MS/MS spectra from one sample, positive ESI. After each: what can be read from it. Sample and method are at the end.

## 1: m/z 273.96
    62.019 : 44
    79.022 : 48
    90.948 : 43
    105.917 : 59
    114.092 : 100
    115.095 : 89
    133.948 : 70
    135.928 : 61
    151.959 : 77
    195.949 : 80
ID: Reads as inorganic or metal-containing ion. Estimated probability 0.80. It comes off at 1.2 min.

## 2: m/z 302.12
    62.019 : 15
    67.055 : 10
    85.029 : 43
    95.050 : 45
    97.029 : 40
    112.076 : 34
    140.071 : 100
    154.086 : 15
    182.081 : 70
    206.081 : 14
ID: Fragments with one fitting formula: 140.071 C7H10NO2+, 112.076 C6H10NO+, 97.029 C5H5O2+, 95.050 C6H7O+, 85.029 C4H5O2+, 67.055 C5H7+. Formula: undetermined. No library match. It comes off at 1.2 min.

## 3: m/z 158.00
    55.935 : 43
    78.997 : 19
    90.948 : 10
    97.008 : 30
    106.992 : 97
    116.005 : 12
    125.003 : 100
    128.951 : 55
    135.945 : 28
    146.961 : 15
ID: Reads as inorganic or metal-containing ion. Estimated probability 0.80. It comes off at 1.4 min.

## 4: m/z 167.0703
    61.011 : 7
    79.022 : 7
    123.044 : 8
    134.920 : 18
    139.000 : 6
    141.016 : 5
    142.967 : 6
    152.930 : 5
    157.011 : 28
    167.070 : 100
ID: Fragments with one fitting formula: 123.044 C7H7O2+. Formula: undetermined. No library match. It comes off at 1.3 min.

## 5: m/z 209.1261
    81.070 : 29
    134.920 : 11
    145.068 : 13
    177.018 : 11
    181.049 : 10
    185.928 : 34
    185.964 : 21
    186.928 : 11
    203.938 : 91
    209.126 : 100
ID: Fragments with one fitting formula: 81.070 C6H9+. Formula: undetermined. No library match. It comes off at 1.1 min.

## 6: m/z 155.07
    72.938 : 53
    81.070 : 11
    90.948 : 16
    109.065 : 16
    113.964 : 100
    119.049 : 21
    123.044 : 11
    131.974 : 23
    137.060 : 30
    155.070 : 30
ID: Fragments with one fitting formula: 123.044 C7H7O2+, 109.065 C7H9O+, 81.070 C6H9+. Formula: undetermined. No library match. It comes off at 1.3 min.

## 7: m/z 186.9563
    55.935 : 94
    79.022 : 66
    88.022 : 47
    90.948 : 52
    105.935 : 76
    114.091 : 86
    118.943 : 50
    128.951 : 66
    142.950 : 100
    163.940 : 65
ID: Reads as inorganic or metal-containing ion. Estimated probability 0.80. It comes off at 1.1 min.

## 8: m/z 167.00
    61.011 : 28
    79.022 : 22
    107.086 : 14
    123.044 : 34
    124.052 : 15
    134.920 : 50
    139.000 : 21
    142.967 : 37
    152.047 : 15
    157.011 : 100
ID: Formula: undetermined. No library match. It comes off at 1.3 min.

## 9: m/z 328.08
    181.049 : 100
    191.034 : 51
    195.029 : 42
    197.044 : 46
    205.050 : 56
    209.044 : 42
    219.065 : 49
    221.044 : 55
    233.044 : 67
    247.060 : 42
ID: Probably not a sample metabolite as such: calcium adduct ion, CaC11H21O7Na+. Estimated probability 0.70. It comes off at 1.2 min.

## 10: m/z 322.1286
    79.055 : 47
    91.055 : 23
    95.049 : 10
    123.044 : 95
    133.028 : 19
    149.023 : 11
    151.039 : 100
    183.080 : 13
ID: Fragments with one fitting formula: 123.044 C7H7O2+, 95.049 C6H7O+, 91.055 C7H7+, 79.055 C6H7+. Commonly read as 91.055 (benzyl or tropylium), though other structures fit. Formula: undetermined. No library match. It comes off at 1.2 min.

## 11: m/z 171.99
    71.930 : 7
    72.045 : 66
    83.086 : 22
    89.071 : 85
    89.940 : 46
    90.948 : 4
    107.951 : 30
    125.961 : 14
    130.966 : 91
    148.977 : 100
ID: Reads as inorganic or metal-containing ion. Estimated probability 0.80. It comes off at 1.3 min.

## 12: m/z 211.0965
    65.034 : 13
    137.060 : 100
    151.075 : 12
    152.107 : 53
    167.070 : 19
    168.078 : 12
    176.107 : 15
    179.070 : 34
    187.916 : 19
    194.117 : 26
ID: Formula: undetermined. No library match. It comes off at 1.1 min.

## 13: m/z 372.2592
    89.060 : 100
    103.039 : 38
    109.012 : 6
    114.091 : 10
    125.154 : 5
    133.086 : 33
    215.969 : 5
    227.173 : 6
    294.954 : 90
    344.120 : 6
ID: Fragments with one fitting formula: 114.091 C6H12NO+, 103.039 C4H7O3+, 89.060 C4H9O2+. Commonly read as 89.060 (polyethylene glycol unit), though other structures fit. Formula: undetermined. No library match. It comes off at 1.4 min.

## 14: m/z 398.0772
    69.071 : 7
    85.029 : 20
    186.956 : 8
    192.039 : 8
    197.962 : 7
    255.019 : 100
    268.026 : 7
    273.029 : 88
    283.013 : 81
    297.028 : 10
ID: Probably not a sample metabolite as such: iron adduct ion, FeC15H22N2O7+. This scan alone may not settle the call. Estimated probability 0.75. It comes off at 1.4 min.

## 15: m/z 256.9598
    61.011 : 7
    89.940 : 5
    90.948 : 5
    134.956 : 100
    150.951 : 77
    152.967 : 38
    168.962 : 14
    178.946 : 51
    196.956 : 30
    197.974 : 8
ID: Reads as inorganic or metal-containing ion. Estimated probability 0.80. It comes off at 1.1 min.

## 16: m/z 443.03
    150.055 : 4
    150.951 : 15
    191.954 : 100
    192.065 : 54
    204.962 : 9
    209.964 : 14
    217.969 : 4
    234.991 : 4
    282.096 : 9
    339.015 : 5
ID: Reads as inorganic or metal-containing ion. Estimated probability 0.80. It comes off at 1.1 min.

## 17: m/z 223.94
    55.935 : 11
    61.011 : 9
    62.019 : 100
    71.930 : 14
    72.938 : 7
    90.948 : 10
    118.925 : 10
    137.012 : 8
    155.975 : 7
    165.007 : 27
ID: Reads as inorganic or metal-containing ion. This scan alone may not settle the call. Estimated probability 0.78. It comes off at 1.4 min.

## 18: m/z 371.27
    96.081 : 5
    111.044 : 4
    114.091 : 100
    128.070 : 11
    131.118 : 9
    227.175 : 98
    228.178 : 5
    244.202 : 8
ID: Fragments with one fitting formula: 131.118 C6H15N2O+, 128.070 C6H10NO2+, 114.091 C6H12NO+, 96.081 C6H10N+. Formula: undetermined. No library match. It comes off at 1.3 min.

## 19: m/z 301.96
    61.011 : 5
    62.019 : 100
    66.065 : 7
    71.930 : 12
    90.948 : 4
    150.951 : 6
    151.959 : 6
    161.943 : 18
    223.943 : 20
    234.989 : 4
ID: Reads as inorganic or metal-containing ion. Estimated probability 0.80. It comes off at 1.4 min.

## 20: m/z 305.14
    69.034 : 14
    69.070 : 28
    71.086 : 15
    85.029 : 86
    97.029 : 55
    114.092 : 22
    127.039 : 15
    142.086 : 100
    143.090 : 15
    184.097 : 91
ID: Fragments with one fitting formula: 127.039 C6H7O3+, 114.092 C6H12NO+, 97.029 C5H5O2+, 85.029 C4H5O2+, 71.086 C5H11+, 69.070 C5H9+, 69.034 C4H5O+. Formula: undetermined. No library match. It comes off at 1.4 min.

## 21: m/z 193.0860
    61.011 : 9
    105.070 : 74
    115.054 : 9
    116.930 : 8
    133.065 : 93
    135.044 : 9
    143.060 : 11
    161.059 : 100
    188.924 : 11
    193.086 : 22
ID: Fragments with one fitting formula: 115.054 C9H7+, 105.070 C8H9+. Formula: undetermined. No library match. It comes off at 1.3 min.

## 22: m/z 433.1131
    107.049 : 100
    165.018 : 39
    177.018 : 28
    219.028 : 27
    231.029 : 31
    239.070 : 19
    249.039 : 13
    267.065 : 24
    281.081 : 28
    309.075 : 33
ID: Fragments with one fitting formula: 107.049 C7H7O+. Formula: undetermined. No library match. It comes off at 1.3 min.

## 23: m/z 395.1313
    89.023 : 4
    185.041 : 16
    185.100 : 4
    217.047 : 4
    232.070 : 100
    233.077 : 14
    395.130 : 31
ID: Formula: undetermined. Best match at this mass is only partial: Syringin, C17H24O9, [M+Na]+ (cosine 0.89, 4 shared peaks). It comes off at 1.3 min.

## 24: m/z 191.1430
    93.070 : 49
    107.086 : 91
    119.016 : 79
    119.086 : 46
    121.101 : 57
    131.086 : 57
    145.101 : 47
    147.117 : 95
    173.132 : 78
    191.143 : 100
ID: Fragments with one fitting formula: 173.132 C13H17+, 147.117 C11H15+, 145.101 C11H13+, 131.086 C10H11+, 119.086 C9H11+, 107.086 C8H11+, 93.070 C7H9+. Formula: undetermined. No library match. It comes off at 1.3 min.

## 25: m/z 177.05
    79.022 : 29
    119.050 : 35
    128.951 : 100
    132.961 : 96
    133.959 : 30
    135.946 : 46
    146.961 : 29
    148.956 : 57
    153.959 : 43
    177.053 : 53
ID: Formula: undetermined. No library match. It comes off at 1.1 min.

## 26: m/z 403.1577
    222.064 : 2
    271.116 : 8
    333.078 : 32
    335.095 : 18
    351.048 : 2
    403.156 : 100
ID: Formula: undetermined. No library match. It comes off at 1.4 min.

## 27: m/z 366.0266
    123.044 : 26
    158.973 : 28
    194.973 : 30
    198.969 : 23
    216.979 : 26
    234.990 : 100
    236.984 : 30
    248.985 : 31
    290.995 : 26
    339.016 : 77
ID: Reads as inorganic or metal-containing ion. Estimated probability 0.80. It comes off at 1.2 min.

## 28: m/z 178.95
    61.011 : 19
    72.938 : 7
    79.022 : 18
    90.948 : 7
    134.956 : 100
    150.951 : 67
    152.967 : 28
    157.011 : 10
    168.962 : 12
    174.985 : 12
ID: Reads as inorganic or metal-containing ion. Estimated probability 0.80. It comes off at 1.2 min.

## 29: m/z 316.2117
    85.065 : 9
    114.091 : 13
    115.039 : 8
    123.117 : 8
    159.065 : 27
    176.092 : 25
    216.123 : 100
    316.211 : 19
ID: Fragments with one fitting formula: 123.117 C9H15+, 115.039 C5H7O3+, 114.091 C6H12NO+, 85.065 C5H9O+. Formula: undetermined. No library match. It comes off at 1.3 min.

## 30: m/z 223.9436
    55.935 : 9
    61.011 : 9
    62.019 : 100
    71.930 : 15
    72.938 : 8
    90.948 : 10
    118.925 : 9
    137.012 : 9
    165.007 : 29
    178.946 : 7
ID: Reads as inorganic or metal-containing ion. Estimated probability 0.80. It comes off at 1.3 min.

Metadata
Organism: Euphorbiaceae
MS platform: Q-Exactive Plus
Preparation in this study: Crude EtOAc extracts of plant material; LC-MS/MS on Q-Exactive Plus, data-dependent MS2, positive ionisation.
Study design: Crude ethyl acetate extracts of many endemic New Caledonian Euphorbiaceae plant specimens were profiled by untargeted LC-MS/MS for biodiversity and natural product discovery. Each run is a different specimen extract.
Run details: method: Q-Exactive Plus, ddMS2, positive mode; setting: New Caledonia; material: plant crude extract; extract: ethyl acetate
Dataset: New Caledonian Euphorbiaceae part2
MassIVE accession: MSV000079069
